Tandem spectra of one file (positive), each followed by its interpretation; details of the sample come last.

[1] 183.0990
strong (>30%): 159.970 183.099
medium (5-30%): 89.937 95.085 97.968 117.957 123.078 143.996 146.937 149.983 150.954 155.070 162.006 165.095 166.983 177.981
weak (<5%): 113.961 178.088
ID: Reads as inorganic or metal-containing ion. A better scan would help confirm this. (p = 0.74). It comes off at 72 s.

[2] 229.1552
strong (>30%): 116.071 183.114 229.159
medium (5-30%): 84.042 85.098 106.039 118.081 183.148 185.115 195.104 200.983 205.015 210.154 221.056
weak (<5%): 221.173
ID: Mass differences fit C2H6O to 183.114. Small ions: 116.071 C5H10NO2+. Tentative formulas, best first: C11H21N2O3+ 0.43. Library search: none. It comes off at 74 s.

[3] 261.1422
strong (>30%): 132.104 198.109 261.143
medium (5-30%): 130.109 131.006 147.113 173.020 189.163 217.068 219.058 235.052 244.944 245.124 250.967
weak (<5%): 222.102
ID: Tentative composition C11H21N2O5+. A better scan would help confirm this. Some main peaks are unassigned, so the spectrum may be mixed. It comes off at 75 s.

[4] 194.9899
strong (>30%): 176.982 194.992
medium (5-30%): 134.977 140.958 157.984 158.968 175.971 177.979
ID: The ion is C6H4NaO6+. A better scan would help confirm this. It comes off at 75 s.

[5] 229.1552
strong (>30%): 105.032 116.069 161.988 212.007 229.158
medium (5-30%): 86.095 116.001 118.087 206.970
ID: C11H21N2O3+; most likely C11H20N2O3 as [M+H]+. No structure assigned. A better scan would help confirm this. (p = 0.91). It comes off at 78 s.
Chance of each structure for C11H20N2O3 [M+H]+: H-Ile-Pro-OH, CCC(C)C(N)C(=O)N1CCCC1C(=O)O (17%); Leucylproline, CC(C)CC(N)C(=O)N1CCCC1C(=O)O (9%); not listed (74%)
Assigned peaks: 86.095: C5H12N+ loss of C6H9NO3; 105.032: C7H5O+ loss of C4H16N2O2; 116.069: C5H10NO2+ loss of C6H11NO; 118.087: C5H12NO2+ loss of C6H9NO

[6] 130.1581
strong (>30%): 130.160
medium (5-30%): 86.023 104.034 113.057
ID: The ion is C8H20N+. A better scan would help confirm this. It comes off at 78 s.

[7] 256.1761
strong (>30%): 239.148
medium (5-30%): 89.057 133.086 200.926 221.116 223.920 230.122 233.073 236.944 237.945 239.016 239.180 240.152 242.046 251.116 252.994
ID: The ion is C10H26NO6+. A better scan would help confirm this. It comes off at 80 s.

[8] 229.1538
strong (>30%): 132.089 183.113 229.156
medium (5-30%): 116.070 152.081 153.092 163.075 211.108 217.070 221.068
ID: C11H21N2O3+; most likely C11H20N2O3 as [M+H]+. No structure assigned. A better scan would help confirm this. (p = 0.92). It comes off at 81 s.
Assigned peaks: 116.070: C5H10NO2+ loss of C6H11NO; 153.092: C9H13O2+ loss of C2H8N2O; 183.113: C9H15N2O2+ loss of C2H6O; 229.156: C11H21N2O3+ (precursor)

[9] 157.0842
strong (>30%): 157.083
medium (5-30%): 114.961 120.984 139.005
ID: Tentative composition C6H14NaO3+. A better scan would help confirm this. It comes off at 83 s.

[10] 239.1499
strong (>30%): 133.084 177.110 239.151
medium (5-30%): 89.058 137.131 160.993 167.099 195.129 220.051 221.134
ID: Tentative composition C10H23O6+. It comes off at 83 s.

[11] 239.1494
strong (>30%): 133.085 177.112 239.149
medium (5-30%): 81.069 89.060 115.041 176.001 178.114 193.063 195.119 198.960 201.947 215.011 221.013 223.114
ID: The ion is C10H23O6+. A better scan would help confirm this. It comes off at 84 s.

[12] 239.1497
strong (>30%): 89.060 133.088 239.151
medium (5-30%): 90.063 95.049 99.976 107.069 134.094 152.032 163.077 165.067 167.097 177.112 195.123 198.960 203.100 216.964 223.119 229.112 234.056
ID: [M+H]+ of C10H22O6; best candidate, uncertain: pentaethylene glycol, OCCOCCOCCOCCOCCO. (p = 0.52). It comes off at 85 s.
Chance of each structure for C10H22O6 [M+H]+: pentaethylene glycol, OCCOCCOCCOCCOCCO (52%); not listed (48%)
Assigned peaks: 89.060: C4H9O2+ loss of C6H14O4; 95.049: C6H7O+ loss of C4H16O5; 107.069: C4H11O3+ loss of C6H12O3; 133.088: C6H13O3+ loss of C4H10O3; 177.112: C8H17O4+ loss of C2H6O2; 195.123: C8H19O5+ loss of C2H4O; 223.119: C9H19O6+ loss of CH4; 239.151: C10H23O6+ (precursor)

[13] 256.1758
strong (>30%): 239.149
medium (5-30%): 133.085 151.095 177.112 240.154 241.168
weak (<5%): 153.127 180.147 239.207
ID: Tentative composition C10H26NO6+. Another ion of the same compound would help confirm this. (p = 0.87). It comes off at 85 s.
Assigned peaks: 133.085: C6H13O3+ loss of C4H13NO3; 177.112: C8H17O4+ loss of C2H9NO2; 239.149: C10H23O6+ loss of NH3

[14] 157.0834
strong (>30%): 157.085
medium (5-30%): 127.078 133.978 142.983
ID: Tentative composition C6H14NaO3+. A better scan would help confirm this. It comes off at 86 s.

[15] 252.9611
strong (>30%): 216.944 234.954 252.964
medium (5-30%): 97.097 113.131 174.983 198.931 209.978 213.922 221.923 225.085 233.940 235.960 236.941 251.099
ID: Reads as inorganic or metal-containing ion. A better scan would help confirm this. (p = 0.75). It comes off at 86 s.

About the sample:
Organism or sample type: Homo sapiens
Instrument: maXis
Sample: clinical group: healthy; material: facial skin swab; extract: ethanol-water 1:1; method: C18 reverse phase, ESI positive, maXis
Project: Shiseido skin samples
